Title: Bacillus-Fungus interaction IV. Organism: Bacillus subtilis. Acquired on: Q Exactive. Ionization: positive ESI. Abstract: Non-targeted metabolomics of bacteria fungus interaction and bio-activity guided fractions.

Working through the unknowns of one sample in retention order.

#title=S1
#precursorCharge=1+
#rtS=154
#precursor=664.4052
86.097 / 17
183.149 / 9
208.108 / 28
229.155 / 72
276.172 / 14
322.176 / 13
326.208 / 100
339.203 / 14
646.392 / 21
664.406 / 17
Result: Ion C32H54N7O8+, likely [M+H]+ of C32H53N7O8; structure open. Estimated probability 0.83.
Peak formulas, by exact mass: 86.097 C5H12N+ | 183.149 C10H19N2O+ | 208.108 C10H14N3O2+ | 229.155 C11H21N2O3+ | 646.392 C32H52N7O7+ loss of H2O | 664.406 precursor

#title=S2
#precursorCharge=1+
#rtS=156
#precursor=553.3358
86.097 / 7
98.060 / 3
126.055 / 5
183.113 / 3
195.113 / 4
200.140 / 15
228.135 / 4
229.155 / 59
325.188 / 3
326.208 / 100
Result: Tentatively CCC(C)C(NC(=O)C(N)CC(N)=O)C(=O)N1CCCC1C(=O)N1CCCC1C(=O)NC(CC(C)C)C(=O)O or a related isomer (C26H44N6O7, [M+H]+). Estimated probability 0.53.
Ranked candidates for C26H44N6O7 [M+H]+: CCC(C)C(NC(=O)C(N)CC(N)=O)C(=O)N1CCCC1C(=O)N1CCCC1C(=O)NC(CC(C)C)C(=O)O 0.30 | CCC(C)C(NC(=O)C1CCCN1C(=O)C1CCCN1C(=O)C(NC(=O)C(N)CC(N)=O)C(C)CC)C(=O)O (in silico) 0.10 | something else 0.60
Peak formulas, by exact mass: 86.097 C5H12N+ | 126.055 C6H8NO2+ | 200.140 C9H18N3O2+ | 229.155 C11H21N2O3+ | 326.208 C16H28N3O4+

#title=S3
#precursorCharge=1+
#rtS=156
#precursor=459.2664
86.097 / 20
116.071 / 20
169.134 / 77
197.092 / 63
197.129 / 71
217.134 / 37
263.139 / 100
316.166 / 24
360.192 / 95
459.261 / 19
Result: Fragments with one fitting formula: 116.071 C5H10NO2+, 86.097 C5H12N+. Possible markers: 86.097 (leucine or isoleucine immonium).

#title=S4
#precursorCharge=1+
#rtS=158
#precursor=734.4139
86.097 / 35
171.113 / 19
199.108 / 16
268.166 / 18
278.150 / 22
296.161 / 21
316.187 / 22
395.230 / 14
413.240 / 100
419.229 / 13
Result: Best ion formula, uncertain: C35H56N7O10+. Estimated probability 0.55.
Peak formulas, by exact mass: 86.097 C5H12N+ | 171.113 C8H15N2O2+ | 199.108 C9H15N2O3+ | 268.166 C13H22N3O3+ | 278.150 C14H20N3O3+

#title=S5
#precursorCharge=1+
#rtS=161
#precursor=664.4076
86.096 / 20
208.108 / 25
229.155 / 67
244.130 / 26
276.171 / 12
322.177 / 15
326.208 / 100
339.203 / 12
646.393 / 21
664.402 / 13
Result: Ion C32H54N7O8+, likely [M+H]+ of C32H53N7O8; structure open. Estimated probability 0.83.
Peak formulas, by exact mass: 86.096 C5H12N+ | 208.108 C10H14N3O2+ | 229.155 C11H21N2O3+ | 276.171 C15H22N3O2+ | 339.203 C16H27N4O4+ | 646.393 C32H52N7O7+ loss of H2O | 664.402 precursor

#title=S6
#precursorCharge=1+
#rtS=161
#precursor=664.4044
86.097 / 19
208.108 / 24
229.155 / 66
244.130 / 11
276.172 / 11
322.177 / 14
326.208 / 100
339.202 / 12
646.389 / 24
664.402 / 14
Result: Ion C32H54N7O8+, likely [M+H]+ of C32H53N7O8; structure open. A better scan would help confirm this. Estimated probability 0.77.
Peak formulas, by exact mass: 86.097 C5H12N+ | 208.108 C10H14N3O2+ | 229.155 C11H21N2O3+ | 276.172 C15H22N3O2+ | 664.402 precursor

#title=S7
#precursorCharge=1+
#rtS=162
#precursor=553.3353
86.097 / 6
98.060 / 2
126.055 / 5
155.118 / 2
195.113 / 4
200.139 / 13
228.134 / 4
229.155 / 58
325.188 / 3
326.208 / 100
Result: Tentatively CCC(C)C(NC(=O)C(N)CC(N)=O)C(=O)N1CCCC1C(=O)N1CCCC1C(=O)NC(CC(C)C)C(=O)O or a related isomer (C26H44N6O7, [M+H]+). Class: Polypeptides. Estimated probability 0.53.
Ranked candidates for C26H44N6O7 [M+H]+: CCC(C)C(NC(=O)C(N)CC(N)=O)C(=O)N1CCCC1C(=O)N1CCCC1C(=O)NC(CC(C)C)C(=O)O 0.30 | CCC(C)C(NC(=O)C1CCCN1C(=O)C1CCCN1C(=O)C(NC(=O)C(N)CC(N)=O)C(C)CC)C(=O)O (in silico) 0.10 | something else 0.60
Peak formulas, by exact mass: 86.097 C5H12N+ | 126.055 C6H8NO2+ | 200.139 C9H18N3O2+ | 229.155 C11H21N2O3+ | 326.208 C16H28N3O4+

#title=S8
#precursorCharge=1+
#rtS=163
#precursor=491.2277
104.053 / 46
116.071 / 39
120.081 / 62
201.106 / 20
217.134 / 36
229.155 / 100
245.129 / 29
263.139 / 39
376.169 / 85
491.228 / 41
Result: Fragments with one fitting formula: 120.081 C8H10N+, 116.071 C5H10NO2+. Possible markers: 120.081 (phenylalanine immonium).

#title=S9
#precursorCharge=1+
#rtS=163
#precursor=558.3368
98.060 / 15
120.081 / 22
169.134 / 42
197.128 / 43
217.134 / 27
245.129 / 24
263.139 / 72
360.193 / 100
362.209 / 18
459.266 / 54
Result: Fragments with one fitting formula: 169.134 C9H17N2O+, 120.081 C8H10N+. Possible markers: 120.081 (phenylalanine immonium). Candidate ion formulas, none certain: C31H48N3O4S+, score 0.14.

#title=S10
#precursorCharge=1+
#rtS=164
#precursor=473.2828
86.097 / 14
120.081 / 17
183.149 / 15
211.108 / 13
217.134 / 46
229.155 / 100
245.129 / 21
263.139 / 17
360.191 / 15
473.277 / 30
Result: Fragments with one fitting formula: 120.081 C8H10N+, 86.097 C5H12N+. Possible markers: 120.081 (phenylalanine immonium). Candidate ion formulas, none certain: C27H41N2O3S+, score 0.09.

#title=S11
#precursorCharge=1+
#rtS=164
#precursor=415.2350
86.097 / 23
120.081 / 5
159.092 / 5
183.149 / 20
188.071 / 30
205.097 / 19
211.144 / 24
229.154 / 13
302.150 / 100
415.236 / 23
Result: Tentatively CC(C)CC(N)C(=O)N1CCCC1C(=O)NC(Cc1c[nH]c2ccccc12)C(=O)O or a related isomer (C22H30N4O4, [M+H]+). Class: Carboxylic acids and derivatives. Estimated probability 0.51.
Ranked candidates for C22H30N4O4 [M+H]+: CC(C)CC(N)C(=O)N1CCCC1C(=O)NC(Cc1c[nH]c2ccccc12)C(=O)O 0.25 | CCC(C)C(N)C(=O)N1CCCC1C(=O)NC(Cc1c[nH]c2ccccc12)C(=O)O 0.18 | something else 0.57
Peak formulas, by exact mass: 86.097 C5H12N+ | 120.081 C8H10N+ | 159.092 C10H11N2+ | 183.149 C10H19N2O+ | 188.071 C11H10NO2+ | 205.097 C11H13N2O2+ | 211.144 C11H19N2O2+ | 229.154 C11H21N2O3+ loss of C11H10N2O | 302.150 C16H20N3O3+ loss of C6H11NO | 415.236 precursor

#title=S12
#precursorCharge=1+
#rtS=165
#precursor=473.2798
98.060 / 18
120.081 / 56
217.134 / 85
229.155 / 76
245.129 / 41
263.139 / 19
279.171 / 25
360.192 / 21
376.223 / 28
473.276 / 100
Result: Fragments with one fitting formula: 120.081 C8H10N+, 98.060 C5H8NO+. Possible markers: 120.081 (phenylalanine immonium).

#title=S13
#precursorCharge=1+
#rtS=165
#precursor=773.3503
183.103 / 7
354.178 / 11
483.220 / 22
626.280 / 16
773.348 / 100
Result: Ion C38H50N6NaO10+, likely [M+Na]+ of C38H50N6O10; structure open. A better scan would help confirm this. Estimated probability 0.74.
Ranked candidates for C38H50N6O10 [M+Na]+: CC(C)C(NC(=O)C1CCCN1C(=O)C(N)Cc1ccc(O)cc1)C(=O)NC(CCC(=O)O)C(=O)N1CCCC1C(=O)NC(Cc1ccccc1)C(=O)O 0.38 | CC(C)C(NC(=O)C(N)Cc1ccc(O)cc1)C(=O)N1CCCC1C(=O)NC(CCC(=O)O)C(=O)N1CCCC1C(=O)NC(Cc1ccccc1)C(=O)O 0.06 | something else 0.56

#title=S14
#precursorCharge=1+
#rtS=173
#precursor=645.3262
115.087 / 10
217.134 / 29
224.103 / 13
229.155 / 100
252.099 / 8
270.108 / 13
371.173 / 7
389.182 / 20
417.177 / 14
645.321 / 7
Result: Fragments with one fitting formula: 115.087 C5H11N2O+.

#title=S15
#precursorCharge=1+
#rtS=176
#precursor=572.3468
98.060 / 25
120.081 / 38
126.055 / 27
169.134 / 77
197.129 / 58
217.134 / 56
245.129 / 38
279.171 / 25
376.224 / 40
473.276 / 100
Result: Tentatively CC(C)CC(NC(=O)C(Cc1ccccc1)NC(=O)C1CCCN1C(=O)C1CCCN1C(=O)C(N)C(C)C)C(=O)O or a related isomer (C30H45N5O6, [M+H]+). Class: Polypeptides. Estimated probability 0.57.
Ranked candidates for C30H45N5O6 [M+H]+: CC(C)CC(NC(=O)C(Cc1ccccc1)NC(=O)C1CCCN1C(=O)C1CCCN1C(=O)C(N)C(C)C)C(=O)O 0.57 | CCC(C)C(NC(=O)C(Cc1ccccc1)NC(=O)C1CCCN1C(=O)C1CCCN1C(=O)C(N)C(C)C)C(=O)O (in silico) 0.05 | something else 0.38
Peak formulas, by exact mass: 98.060 C5H8NO+ | 120.081 C8H10N+ | 126.055 C6H8NO2+ | 169.134 C9H17N2O+ | 197.129 C10H17N2O2+ | 217.134 C13H17N2O+ | 245.129 C14H17N2O2+ | 279.171 C15H23N2O3+ | 376.224 C20H30N3O4+ loss of C10H16N2O2 | 473.276 C25H37N4O5+ loss of C5H9NO

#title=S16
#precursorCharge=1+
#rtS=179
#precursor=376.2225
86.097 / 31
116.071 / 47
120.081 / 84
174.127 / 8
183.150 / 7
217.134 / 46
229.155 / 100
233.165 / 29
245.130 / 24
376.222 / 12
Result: Best ion formula, uncertain: C20H30N3O4+. Estimated probability 0.70.
Ranked candidates for C20H29N3O4 [M+H]+: Phe-Pro-Ile, CCC(C)C(NC(=O)C1CCCN1C(=O)C(N)Cc1ccccc1)C(=O)O 0.18 | something else 0.82
Peak formulas, by exact mass: 86.097 C5H12N+ | 116.071 C5H10NO2+ | 120.081 C8H10N+ | 174.127 C12H16N+ | 183.150 C10H19N2O+ loss of C10H11NO3 | 217.134 C13H17N2O+ loss of C7H13NO3 | 229.155 C11H21N2O3+ loss of C9H9NO | 233.165 C14H21N2O+ loss of C6H9NO3 | 376.222 precursor

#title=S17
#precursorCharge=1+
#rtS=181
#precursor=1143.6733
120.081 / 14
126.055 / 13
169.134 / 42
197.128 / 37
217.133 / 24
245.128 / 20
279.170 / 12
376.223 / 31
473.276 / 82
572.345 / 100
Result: Fragments with one fitting formula: 169.134 C9H17N2O+, 120.081 C8H10N+.

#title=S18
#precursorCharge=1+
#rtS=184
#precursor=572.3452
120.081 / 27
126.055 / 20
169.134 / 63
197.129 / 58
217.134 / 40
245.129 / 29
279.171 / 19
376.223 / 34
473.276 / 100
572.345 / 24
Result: Tentatively CC(C)CC(NC(=O)C(Cc1ccccc1)NC(=O)C1CCCN1C(=O)C1CCCN1C(=O)C(N)C(C)C)C(=O)O or a related isomer (C30H45N5O6, [M+H]+). Class: Polypeptides. Estimated probability 0.57.
Ranked candidates for C30H45N5O6 [M+H]+: CC(C)CC(NC(=O)C(Cc1ccccc1)NC(=O)C1CCCN1C(=O)C1CCCN1C(=O)C(N)C(C)C)C(=O)O 0.57 | CCC(C)C(NC(=O)C(Cc1ccccc1)NC(=O)C1CCCN1C(=O)C1CCCN1C(=O)C(N)C(C)C)C(=O)O (in silico) 0.05 | something else 0.38
Peak formulas, by exact mass: 120.081 C8H10N+ | 126.055 C6H8NO2+ | 169.134 C9H17N2O+ | 197.129 C10H17N2O2+ | 217.134 C13H17N2O+ | 245.129 C14H17N2O2+ | 279.171 C15H23N2O3+ | 376.223 C20H30N3O4+ loss of C10H16N2O2 | 473.276 C25H37N4O5+ loss of C5H9NO | 572.345 precursor

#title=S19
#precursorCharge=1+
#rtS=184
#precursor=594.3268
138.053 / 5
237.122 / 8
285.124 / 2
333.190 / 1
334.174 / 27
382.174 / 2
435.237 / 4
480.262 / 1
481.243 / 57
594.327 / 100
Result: Tentatively CC(C)CC(NC(=O)C(Cc1ccccc1)NC(=O)C1CCCN1C(=O)C1CCCN1C(=O)C(N)C(C)C)C(=O)O or a related isomer (C30H45N5O6, [M+Na]+). Class: Polypeptides. Estimated probability 0.52.
Ranked candidates for C30H45N5O6 [M+Na]+: CC(C)CC(NC(=O)C(Cc1ccccc1)NC(=O)C1CCCN1C(=O)C1CCCN1C(=O)C(N)C(C)C)C(=O)O 0.37 | CCC(C)C(NC(=O)C(Cc1ccccc1)NC(=O)C1CCCN1C(=O)C1CCCN1C(=O)C(N)C(C)C)C(=O)O (in silico) 0.07 | something else 0.56
Peak formulas, by exact mass: 138.053 C5H9NNaO2+ | 237.122 C10H18N2NaO3+ | 594.327 precursor

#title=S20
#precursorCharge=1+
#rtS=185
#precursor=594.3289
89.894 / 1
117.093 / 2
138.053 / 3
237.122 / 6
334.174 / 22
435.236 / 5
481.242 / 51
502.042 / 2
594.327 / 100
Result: Tentatively CC(C)CC(NC(=O)C(Cc1ccccc1)NC(=O)C1CCCN1C(=O)C1CCCN1C(=O)C(N)C(C)C)C(=O)O or a related isomer (C30H45N5O6, [M+Na]+). Class: Polypeptides. Estimated probability 0.52.
Ranked candidates for C30H45N5O6 [M+Na]+: CC(C)CC(NC(=O)C(Cc1ccccc1)NC(=O)C1CCCN1C(=O)C1CCCN1C(=O)C(N)C(C)C)C(=O)O 0.37 | CCC(C)C(NC(=O)C(Cc1ccccc1)NC(=O)C1CCCN1C(=O)C1CCCN1C(=O)C(N)C(C)C)C(=O)O (in silico) 0.07 | something else 0.56
Peak formulas, by exact mass: 138.053 C5H9NNaO2+ | 237.122 C10H18N2NaO3+ | 334.174 C15H25N3NaO4+ | 435.236 C23H32N4NaO3+ loss of C7H13NO3 | 481.242 C24H34N4NaO5+ loss of C6H11NO | 594.327 precursor

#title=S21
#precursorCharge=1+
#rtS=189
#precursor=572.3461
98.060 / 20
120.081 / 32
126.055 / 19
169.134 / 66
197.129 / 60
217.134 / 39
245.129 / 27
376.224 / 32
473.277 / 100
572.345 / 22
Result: Tentatively CC(C)CC(NC(=O)C(Cc1ccccc1)NC(=O)C1CCCN1C(=O)C1CCCN1C(=O)C(N)C(C)C)C(=O)O or a related isomer (C30H45N5O6, [M+H]+). Estimated probability 0.57.
Ranked candidates for C30H45N5O6 [M+H]+: CC(C)CC(NC(=O)C(Cc1ccccc1)NC(=O)C1CCCN1C(=O)C1CCCN1C(=O)C(N)C(C)C)C(=O)O 0.57 | CCC(C)C(NC(=O)C(Cc1ccccc1)NC(=O)C1CCCN1C(=O)C1CCCN1C(=O)C(N)C(C)C)C(=O)O (in silico) 0.05 | something else 0.38
Peak formulas, by exact mass: 98.060 C5H8NO+ | 120.081 C8H10N+ | 126.055 C6H8NO2+ | 169.134 C9H17N2O+ | 197.129 C10H17N2O2+ | 217.134 C13H17N2O+ | 245.129 C14H17N2O2+ | 376.224 C20H30N3O4+ loss of C10H16N2O2 | 473.277 C25H37N4O5+ loss of C5H9NO | 572.345 precursor

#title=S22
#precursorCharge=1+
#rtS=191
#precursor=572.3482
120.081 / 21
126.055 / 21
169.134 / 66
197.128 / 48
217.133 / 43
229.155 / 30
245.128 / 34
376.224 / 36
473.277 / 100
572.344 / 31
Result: Tentatively CC(C)CC(NC(=O)C(Cc1ccccc1)NC(=O)C1CCCN1C(=O)C1CCCN1C(=O)C(N)C(C)C)C(=O)O or a related isomer (C30H45N5O6, [M+H]+). Class: Polypeptides. Estimated probability 0.56.
Ranked candidates for C30H45N5O6 [M+H]+: CC(C)CC(NC(=O)C(Cc1ccccc1)NC(=O)C1CCCN1C(=O)C1CCCN1C(=O)C(N)C(C)C)C(=O)O 0.56 | CCC(C)C(NC(=O)C(Cc1ccccc1)NC(=O)C1CCCN1C(=O)C1CCCN1C(=O)C(N)C(C)C)C(=O)O (in silico) 0.05 | something else 0.39
Peak formulas, by exact mass: 120.081 C8H10N+ | 126.055 C6H8NO2+ | 169.134 C9H17N2O+ | 197.128 C10H17N2O2+ | 217.133 C13H17N2O+ | 229.155 C11H21N2O3+ | 245.128 C14H17N2O2+ | 376.224 C20H30N3O4+ loss of C10H16N2O2 | 473.277 C25H37N4O5+ loss of C5H9NO | 572.344 precursor

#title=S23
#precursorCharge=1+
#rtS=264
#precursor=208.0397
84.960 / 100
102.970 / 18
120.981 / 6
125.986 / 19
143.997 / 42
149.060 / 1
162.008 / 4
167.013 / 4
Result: Reads as calcium adduct ion (CaC7H10N3O2+). Estimated probability 0.80.

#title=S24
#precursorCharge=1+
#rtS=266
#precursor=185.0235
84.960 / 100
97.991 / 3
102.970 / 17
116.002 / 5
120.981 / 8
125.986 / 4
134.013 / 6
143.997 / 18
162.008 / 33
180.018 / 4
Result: Reads as calcium adduct ion (CaC5H9N2O3+). Estimated probability 0.93.

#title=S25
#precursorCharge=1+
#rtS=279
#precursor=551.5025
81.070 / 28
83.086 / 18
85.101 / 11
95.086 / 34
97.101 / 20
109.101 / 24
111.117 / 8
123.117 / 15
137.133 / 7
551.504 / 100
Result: Best ion formula, uncertain: C35H67O4+.
Peak formulas, by exact mass: 81.070 C6H9+ | 83.086 C6H11+ | 85.101 C6H13+ | 95.086 C7H11+ | 97.101 C7H13+ | 109.101 C8H13+ | 111.117 C8H15+ | 123.117 C9H15+ | 137.133 C10H17+ | 551.504 precursor

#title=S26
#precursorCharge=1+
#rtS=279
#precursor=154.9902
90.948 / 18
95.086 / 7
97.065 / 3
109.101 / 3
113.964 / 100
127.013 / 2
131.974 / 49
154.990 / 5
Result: Reads as iron adduct ion (FeC4H7N2O+). Estimated probability 0.92.

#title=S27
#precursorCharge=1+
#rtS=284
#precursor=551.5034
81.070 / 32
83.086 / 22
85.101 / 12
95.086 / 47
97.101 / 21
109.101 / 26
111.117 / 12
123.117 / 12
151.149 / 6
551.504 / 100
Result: Best ion formula, uncertain: C35H67O4+. Class: Glycerolipids. Estimated probability 0.70.
Peak formulas, by exact mass: 81.070 C6H9+ | 83.086 C6H11+ | 85.101 C6H13+ | 95.086 C7H11+ | 97.101 C7H13+ | 109.101 C8H13+ | 111.117 C8H15+ | 123.117 C9H15+ | 151.149 C11H19+ | 551.504 precursor

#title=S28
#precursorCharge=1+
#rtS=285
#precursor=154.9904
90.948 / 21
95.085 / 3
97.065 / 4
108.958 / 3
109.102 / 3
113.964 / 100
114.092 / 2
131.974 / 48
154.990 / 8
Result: Reads as iron adduct ion (FeC4H7N2O+). Estimated probability 0.92.

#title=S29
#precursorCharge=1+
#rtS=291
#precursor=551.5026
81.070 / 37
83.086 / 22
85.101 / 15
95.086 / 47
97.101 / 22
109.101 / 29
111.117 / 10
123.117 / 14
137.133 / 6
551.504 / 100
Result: Best ion formula, uncertain: C35H67O4+. Class: Glycerolipids. Estimated probability 0.70.
Peak formulas, by exact mass: 81.070 C6H9+ | 83.086 C6H11+ | 85.101 C6H13+ | 95.086 C7H11+ | 97.101 C7H13+ | 109.101 C8H13+ | 111.117 C8H15+ | 123.117 C9H15+ | 137.133 C10H17+ | 551.504 precursor

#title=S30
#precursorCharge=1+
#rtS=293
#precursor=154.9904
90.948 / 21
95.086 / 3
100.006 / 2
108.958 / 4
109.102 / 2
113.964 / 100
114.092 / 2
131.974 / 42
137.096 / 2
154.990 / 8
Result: Reads as iron adduct ion (FeC4H7N2O+). Estimated probability 0.92.

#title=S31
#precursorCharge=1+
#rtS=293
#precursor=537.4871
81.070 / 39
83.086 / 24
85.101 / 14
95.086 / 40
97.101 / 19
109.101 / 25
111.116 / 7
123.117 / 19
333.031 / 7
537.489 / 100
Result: Candidate ion formulas, none certain: C34H65O4+, score 0.74. If C34H65O4+: assigned ions: 123.117 C9H15+, 111.116 C8H15+, 109.101 C8H13+, 97.101 C7H13+, 95.086 C7H11+, 85.101 C6H13+, 83.086 C6H11+, 81.070 C6H9+.

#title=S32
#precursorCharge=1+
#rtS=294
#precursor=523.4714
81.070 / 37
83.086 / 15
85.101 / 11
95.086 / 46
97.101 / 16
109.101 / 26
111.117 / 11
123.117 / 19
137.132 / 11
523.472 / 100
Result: Best ion formula, uncertain: C33H63O4+. Estimated probability 0.66.
Peak formulas, by exact mass: 81.070 C6H9+ | 83.086 C6H11+ | 85.101 C6H13+ | 95.086 C7H11+ | 97.101 C7H13+ | 109.101 C8H13+ | 111.117 C8H15+ | 123.117 C9H15+ | 137.132 C10H17+ | 523.472 precursor

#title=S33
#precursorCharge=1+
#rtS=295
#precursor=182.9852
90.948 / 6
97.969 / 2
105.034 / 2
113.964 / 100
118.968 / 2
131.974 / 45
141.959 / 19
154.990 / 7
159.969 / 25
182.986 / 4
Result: Reads as inorganic or metal-containing ion. Estimated probability 0.80.

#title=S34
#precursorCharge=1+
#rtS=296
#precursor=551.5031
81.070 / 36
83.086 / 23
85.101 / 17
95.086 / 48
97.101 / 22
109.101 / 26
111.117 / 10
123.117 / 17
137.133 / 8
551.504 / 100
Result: Best ion formula, uncertain: C35H67O4+. Class: Glycerolipids. Estimated probability 0.70.
Peak formulas, by exact mass: 81.070 C6H9+ | 83.086 C6H11+ | 85.101 C6H13+ | 95.086 C7H11+ | 97.101 C7H13+ | 109.101 C8H13+ | 111.117 C8H15+ | 123.117 C9H15+ | 137.133 C10H17+ | 551.504 precursor
